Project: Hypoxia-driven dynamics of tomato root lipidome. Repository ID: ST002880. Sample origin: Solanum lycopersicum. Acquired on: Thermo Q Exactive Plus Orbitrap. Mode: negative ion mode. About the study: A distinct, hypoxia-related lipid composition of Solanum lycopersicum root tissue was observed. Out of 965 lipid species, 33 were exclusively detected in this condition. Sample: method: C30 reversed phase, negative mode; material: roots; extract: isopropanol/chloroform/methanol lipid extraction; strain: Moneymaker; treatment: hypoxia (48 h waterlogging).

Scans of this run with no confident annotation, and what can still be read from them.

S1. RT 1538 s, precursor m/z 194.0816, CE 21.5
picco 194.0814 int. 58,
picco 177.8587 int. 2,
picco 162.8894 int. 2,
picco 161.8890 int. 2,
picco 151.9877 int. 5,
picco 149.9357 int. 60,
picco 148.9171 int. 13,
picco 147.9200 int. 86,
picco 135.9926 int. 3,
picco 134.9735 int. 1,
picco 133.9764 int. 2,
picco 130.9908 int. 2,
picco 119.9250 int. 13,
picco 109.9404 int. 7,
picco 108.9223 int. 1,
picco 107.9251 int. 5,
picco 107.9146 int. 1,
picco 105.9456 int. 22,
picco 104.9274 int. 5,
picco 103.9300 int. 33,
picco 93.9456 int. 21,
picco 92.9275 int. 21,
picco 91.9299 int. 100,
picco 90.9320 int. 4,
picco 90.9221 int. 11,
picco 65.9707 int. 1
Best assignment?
Reads as inorganic or metal-containing ion. The spectrum may be mixed.

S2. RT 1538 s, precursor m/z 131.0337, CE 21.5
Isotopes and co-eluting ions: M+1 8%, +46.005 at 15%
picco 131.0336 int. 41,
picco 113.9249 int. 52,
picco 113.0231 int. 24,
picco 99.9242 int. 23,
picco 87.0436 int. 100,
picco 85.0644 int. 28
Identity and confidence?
Mass differences fit H2O to 113.0231, CO2 to 87.0436. No formula scored well. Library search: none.

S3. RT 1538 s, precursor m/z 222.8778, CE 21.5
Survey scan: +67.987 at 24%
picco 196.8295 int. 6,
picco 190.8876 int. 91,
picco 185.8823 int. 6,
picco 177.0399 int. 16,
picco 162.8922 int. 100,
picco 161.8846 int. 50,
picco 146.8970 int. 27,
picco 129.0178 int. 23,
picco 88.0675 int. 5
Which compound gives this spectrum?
Reads as inorganic or metal-containing ion.

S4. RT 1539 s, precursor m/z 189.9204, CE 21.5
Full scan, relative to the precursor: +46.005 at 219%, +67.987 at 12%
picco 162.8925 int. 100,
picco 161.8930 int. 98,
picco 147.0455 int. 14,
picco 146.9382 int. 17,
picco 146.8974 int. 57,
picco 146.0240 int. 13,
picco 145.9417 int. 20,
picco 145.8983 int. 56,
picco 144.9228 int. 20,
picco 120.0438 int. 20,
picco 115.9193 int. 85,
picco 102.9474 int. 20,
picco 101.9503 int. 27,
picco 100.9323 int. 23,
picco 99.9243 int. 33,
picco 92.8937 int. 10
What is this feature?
Reads as inorganic or metal-containing ion.

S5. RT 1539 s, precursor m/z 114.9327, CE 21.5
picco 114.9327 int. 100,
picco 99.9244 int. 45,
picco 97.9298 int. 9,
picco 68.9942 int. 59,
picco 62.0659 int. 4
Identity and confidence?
Reads as inorganic or metal-containing ion. A better scan would help confirm this. The spectrum may be mixed.

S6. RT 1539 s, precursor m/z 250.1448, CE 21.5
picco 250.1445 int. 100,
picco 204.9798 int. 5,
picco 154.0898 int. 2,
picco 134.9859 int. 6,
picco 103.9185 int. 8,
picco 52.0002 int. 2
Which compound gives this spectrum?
Reads as inorganic or metal-containing ion. A better scan would help confirm this. The spectrum may be mixed.

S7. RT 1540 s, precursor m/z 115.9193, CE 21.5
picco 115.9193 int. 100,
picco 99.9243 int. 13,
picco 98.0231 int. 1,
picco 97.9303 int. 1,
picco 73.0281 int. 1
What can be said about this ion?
Reads as inorganic or metal-containing ion.

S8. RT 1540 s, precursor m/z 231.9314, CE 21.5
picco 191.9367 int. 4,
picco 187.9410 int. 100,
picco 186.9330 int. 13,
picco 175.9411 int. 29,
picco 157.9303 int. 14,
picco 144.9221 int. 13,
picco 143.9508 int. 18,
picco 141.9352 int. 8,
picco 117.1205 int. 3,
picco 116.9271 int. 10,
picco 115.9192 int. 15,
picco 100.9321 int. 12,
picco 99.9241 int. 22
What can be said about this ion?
Reads as inorganic or metal-containing ion.

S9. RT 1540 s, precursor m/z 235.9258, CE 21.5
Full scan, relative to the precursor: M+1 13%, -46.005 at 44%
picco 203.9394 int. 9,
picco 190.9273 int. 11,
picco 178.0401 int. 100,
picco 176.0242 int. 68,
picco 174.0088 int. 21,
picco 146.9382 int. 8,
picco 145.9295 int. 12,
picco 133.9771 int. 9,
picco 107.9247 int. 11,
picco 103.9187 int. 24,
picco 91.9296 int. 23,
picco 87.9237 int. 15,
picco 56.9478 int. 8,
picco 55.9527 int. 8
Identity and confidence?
Reads as inorganic or metal-containing ion.

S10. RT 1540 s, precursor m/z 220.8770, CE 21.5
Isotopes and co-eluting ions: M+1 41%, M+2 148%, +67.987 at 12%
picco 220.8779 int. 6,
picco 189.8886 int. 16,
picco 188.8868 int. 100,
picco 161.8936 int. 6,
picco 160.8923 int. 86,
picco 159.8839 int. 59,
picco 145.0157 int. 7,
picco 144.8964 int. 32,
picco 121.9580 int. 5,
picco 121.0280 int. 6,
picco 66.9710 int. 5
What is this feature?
Reads as inorganic or metal-containing ion.

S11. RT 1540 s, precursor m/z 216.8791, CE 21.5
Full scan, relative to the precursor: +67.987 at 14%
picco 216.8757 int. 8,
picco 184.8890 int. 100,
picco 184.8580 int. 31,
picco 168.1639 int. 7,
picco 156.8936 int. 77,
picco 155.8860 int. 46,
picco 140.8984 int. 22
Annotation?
Reads as inorganic or metal-containing ion.

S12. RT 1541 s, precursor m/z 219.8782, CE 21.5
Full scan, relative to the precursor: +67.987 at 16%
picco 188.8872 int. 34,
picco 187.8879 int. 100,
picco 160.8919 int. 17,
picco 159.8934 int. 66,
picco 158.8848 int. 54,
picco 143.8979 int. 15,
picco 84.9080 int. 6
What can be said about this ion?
Reads as inorganic or metal-containing ion.

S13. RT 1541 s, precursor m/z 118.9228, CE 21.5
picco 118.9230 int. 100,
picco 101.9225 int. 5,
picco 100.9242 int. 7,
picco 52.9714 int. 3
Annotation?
Reads as inorganic or metal-containing ion. A better scan would help confirm this. The spectrum may be mixed.

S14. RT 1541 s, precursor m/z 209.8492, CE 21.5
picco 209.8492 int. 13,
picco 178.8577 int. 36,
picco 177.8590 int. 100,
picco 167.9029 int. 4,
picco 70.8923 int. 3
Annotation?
Reads as inorganic or metal-containing ion. A better scan would help confirm this.

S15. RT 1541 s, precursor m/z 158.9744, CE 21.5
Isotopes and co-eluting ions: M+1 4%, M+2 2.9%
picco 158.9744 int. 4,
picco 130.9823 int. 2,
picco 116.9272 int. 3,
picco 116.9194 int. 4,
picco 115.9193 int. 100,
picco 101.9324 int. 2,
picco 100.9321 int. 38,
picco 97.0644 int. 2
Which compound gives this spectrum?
Reads as inorganic or metal-containing ion.

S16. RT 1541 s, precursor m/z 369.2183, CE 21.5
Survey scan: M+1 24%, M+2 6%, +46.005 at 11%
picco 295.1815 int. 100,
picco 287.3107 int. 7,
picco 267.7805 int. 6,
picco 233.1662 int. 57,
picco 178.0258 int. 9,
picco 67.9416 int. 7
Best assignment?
Ion formula C22H29N2O3-; adduct and structure open. A better scan would help confirm this.
Assigned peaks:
- 295.1815 C19H23N2O- (loss of C3H6O2)
- 233.1662 C14H21N2O- (loss of C8H8O2)
